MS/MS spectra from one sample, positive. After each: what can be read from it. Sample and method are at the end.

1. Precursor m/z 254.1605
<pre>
98.0596 [37] [C5H8NO+]
110.0696 [10]
117.0594 [8]
120.0805 [10] [C8H10N+]
125.0717 [45] [C6H9N2O+]
154.0725 [10] [C5H8N5O+]
167.1189 [9] [C9H15N2O+]
194.1309 [9]
195.1128 [100] [C10H15N2O2+]
196.1145 [10]
</pre>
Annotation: [M+H]+ of C11H19N5O2; a weak lead is Verpacamide A, NC(N)=NCCCC1NC(=O)C2CCCN2C1=O or something close to it. Likely class: Carboxylic acids and derivatives. Estimated probability 0.66. Eluted at 0.7 min.
Candidates for C11H19N5O2 [M+H]+, with the chance of each: Verpacamide A, NC(N)=NCCCC1NC(=O)C2CCCN2C1=O, p=0.66 | none of these, p=0.34

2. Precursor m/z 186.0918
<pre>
116.0480 [18]
130.0655 [44] [C9H8N+]
144.0439 [14] [C9H6NO+]
145.0508 [16]
159.0691 [33]
162.0578 [18]
168.0800 [16] [C12H10N+]
172.0751 [100] [C11H10NO+]
184.0791 [24]
186.0881 [17]
</pre>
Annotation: Likely formula C12H11NO ([M+H]+, ion C12H12NO+). Estimated probability 0.83. Eluted at 3.5 min.
Candidates for C12H11NO [M+H]+, with the chance of each: 2-[(E)-prop-1-enyl]-1H-quinolin-4-one, CC=Cc1cc(=O)c2ccccc2[nH]1, p=0.42 | 2-cyclopropyl-1H-quinolin-4-one, O=c1cc(C2CC2)[nH]c2ccccc12, p=0.31 | none of these, p=0.27

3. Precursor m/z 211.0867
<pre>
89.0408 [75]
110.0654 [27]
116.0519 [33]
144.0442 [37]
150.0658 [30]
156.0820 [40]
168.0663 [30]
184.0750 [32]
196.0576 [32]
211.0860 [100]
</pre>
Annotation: Precursor loses HCN to 184.0750. By mass alone: 156.0820 C11H10N+. Eluted at 3.8 min.

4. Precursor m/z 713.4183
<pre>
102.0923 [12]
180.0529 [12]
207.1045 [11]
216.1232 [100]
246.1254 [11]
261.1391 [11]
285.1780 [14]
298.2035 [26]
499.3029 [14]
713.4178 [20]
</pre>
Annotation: By mass alone: 102.0923 C5H12NO+. Eluted at 3.8 min.

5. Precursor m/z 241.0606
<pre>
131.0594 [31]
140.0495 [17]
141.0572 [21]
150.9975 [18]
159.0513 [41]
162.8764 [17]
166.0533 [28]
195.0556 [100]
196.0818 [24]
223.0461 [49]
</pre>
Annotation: Likely formula C13H8N2O3 ([M+H]+, ion C13H9N2O3+). Eluted at 4.5 min.

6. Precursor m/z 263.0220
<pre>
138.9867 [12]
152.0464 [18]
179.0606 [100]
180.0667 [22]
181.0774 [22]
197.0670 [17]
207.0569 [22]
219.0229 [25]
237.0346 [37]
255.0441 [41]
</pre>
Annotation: Ion formula probably C13H8KN2O2+. This ion alone may not settle the call. Some main peaks are unassigned, so the spectrum may be mixed. Eluted at 4.8 min.

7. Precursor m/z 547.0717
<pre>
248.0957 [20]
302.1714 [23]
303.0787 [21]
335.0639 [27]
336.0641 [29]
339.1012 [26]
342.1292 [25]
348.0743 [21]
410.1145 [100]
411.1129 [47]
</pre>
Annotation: Unassigned. Eluted at 5.1 min.

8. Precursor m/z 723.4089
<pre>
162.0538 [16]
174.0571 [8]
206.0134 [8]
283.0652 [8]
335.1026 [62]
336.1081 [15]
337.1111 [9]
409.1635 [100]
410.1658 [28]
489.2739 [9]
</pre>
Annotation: Ion formula probably C40H60NaO10+. Estimated probability 0.54. Eluted at 5.7 min.

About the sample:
Study organism: Homo sapiens
Acquired on: maXis
Preparation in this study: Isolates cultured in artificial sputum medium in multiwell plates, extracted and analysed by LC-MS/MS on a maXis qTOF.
Material: culture
Medium: artificial sputum medium
Title: CF Strains ASM Media
